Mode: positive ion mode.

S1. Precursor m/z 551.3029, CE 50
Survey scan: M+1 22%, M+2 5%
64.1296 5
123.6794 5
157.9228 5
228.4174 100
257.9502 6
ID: The ion is C22H43N6O10+. This ion alone may not settle the call. Much of the strong signal is not assigned to this ion. Observed at 14.6 min.

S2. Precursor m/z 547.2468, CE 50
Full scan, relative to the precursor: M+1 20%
70.0651 100 C4H8N+
71.0495 14 C4H7O+
84.0444 48 C4H6NO+
84.0811 15 C5H10N+
102.0548 17 C4H8NO2+
298.0105 14
547.2478 39 C20H35N8O10+ (precursor)
ID: Likely formula C20H34N8O10 ([M+H]+, ion C20H35N8O10+). This scan alone may not settle the call. Observed at 14.6 min.

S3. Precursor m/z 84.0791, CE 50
55.0543 2 C4H7+ (CH3N lost)
56.0494 21 C3H6N+ (C2H4 lost)
67.0542 2 C5H7+ (NH3 lost)
84.0807 100 C5H10N+ (precursor)
ID: Likely formula C5H9N ([M+H]+, ion C5H10N+). Observed at 14.6 min.
Structure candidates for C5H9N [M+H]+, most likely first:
  Pentanenitrile, CCCCC#N: 0.11
  2-ethyl-3-methyl-2H-azirine, CCC1N=C1C: 0.05
  2-Methylbutyronitrile, CCC(C)C#N: 0.05
  something else: 0.79

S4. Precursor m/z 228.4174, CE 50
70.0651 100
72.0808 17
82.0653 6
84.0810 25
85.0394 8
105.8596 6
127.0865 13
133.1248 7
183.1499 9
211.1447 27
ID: Formula: undetermined. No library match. The spectrum may be mixed. Observed at 14.6 min.

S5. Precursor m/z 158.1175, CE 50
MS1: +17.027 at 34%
48.4421 15
68.5672 19
84.0444 26 C4H6NO+ (C4H10O lost)
91.4060 15
112.1119 100 C7H14N+ (CH2O2 lost)
158.1178 45 C8H16NO2+ (precursor)
ID: The ion is C8H16NO2+. Class: Carboxylic acids and derivatives. This scan alone may not settle the call. Observed at 14.6 min.

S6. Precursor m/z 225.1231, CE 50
58.0651 100 C3H8N+
60.0872 22
84.0444 63 C4H6NO+
86.0966 57 C5H12N+
168.0693 74
ID: The ion is C11H17N2O3+. This scan alone may not settle the call. The spectrum may be mixed. Observed at 14.6 min.

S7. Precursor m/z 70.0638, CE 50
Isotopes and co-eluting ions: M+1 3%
41.0385 1 C3H5+ (CH3N lost)
43.0542 1 C3H7+ (HCN lost)
68.0494 1
70.0651 100 C4H8N+ (precursor)
ID: Best ion formula, uncertain: C4H8N+. Observed at 14.6 min.

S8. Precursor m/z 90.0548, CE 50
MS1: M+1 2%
44.0494 100 C2H6N+ (CH2O2 lost)
58.0178 2
67.9843 2
67.9889 3
72.0809 3
73.0843 2
90.0550 4 C3H8NO2+ (precursor)
ID: Tentatively Alanine, CC(N)C(=O)O (C3H7NO2, [M+H]+). Class: Carboxylic acids and derivatives. Observed at 14.6 min.
Structure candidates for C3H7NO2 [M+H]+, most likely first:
  Alanine, CC(N)C(=O)O: 0.51
  Sarcosine, CNCC(=O)O: 0.13
  something else: 0.36

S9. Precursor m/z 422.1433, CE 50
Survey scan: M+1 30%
70.0653 21 C4H8N+
72.0804 16 C4H10N+
110.0713 100 C5H8N3+
164.1184 16 C9H14N3+
209.1397 15 C10H17N4O+
ID: Likely formula C14H24N5O8P ([M+H]+, ion C14H25N5O8P+). Class: Carboxylic acids and derivatives. This scan alone may not settle the call. Observed at 14.6 min.
Structure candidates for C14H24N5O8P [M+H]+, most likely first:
  CC(C)C(NC(=O)C(N)Cc1cnc[nH]1)C(=O)NC(COP(=O)(O)O)C(=O)O (in silico): 0.18
  something else: 0.82

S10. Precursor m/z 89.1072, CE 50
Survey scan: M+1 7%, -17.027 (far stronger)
43.4819 4
44.3622 5
44.8507 5
47.5631 5
72.0807 100 C4H10N+ (NH3 lost)
81.8951 4
82.7865 4
ID: Likely formula C4H12N2 ([M+H]+, ion C4H13N2+). Class: Organonitrogen compounds. This scan alone may not settle the call. Observed at 14.6 min.
Structure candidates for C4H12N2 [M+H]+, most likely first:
  Putrescine, NCCCCN: 0.33
  N-Ethylethylenediamine, CCNCCN: 0.05
  1,1-Dimethylethylenediamine, CN(C)CCN: 0.04
  something else: 0.58

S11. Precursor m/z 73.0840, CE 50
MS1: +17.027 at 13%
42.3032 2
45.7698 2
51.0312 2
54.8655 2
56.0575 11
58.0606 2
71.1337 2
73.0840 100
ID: The ion is C4H10N+. What was isolated is the M+1 isotope of that ion. Observed at 14.6 min.

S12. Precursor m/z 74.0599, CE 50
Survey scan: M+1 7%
46.0653 5 C2H8N+ (CO lost)
47.4762 5
55.6694 4
56.0494 90 C3H6N+ (H2O lost)
57.0334 49 C3H5O+ (NH3 lost)
74.0600 100 C3H8NO+ (precursor)
ID: Likely formula C3H7NO ([M+H]+, ion C3H8NO+). Observed at 14.6 min.
Structure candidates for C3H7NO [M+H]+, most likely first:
  Aminoacetone, CC(=O)CN: 0.39
  Propanamide, CCC(N)=O: 0.09
  2-aminoprop-2-en-1-ol, C=C(N)CO: 0.03
  something else: 0.49

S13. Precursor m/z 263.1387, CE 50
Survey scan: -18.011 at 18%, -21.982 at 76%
58.1260 3
70.0650 100 C4H8N+
86.0965 6 C5H12N+
228.4056 6
228.4413 4
239.2653 3
ID: Likely formula C14H18N2O3 ([M+H]+, ion C14H19N2O3+). Observed at 14.6 min.
Structure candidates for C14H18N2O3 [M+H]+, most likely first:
  Prolylyphenylalanine, O=C(O)C(Cc1ccccc1)NC(=O)C1CCCN1: 0.29
  something else: 0.71

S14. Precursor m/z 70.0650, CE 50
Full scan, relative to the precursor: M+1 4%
41.0385 1 C3H5+ (CH3N lost)
43.0542 1 C3H7+ (HCN lost)
68.0493 1
70.0651 100 C4H8N+ (precursor)
ID: The ion is C4H8N+. Observed at 14.6 min.

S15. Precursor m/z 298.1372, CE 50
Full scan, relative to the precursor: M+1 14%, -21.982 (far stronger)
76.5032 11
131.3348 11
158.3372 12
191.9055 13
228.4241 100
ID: Best ion formula, uncertain: C11H21N3NaO5+. This scan alone may not settle the call. Much of the strong signal is not assigned to this ion. Observed at 14.6 min.

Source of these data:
Organism or sample type: Escherichia coli
Instrument: Thermo Orbitrap Exploris 240
Strain: clinical isolate
Dose: 4x MIC
Material: culture supernatant
Time: 4 h
Study: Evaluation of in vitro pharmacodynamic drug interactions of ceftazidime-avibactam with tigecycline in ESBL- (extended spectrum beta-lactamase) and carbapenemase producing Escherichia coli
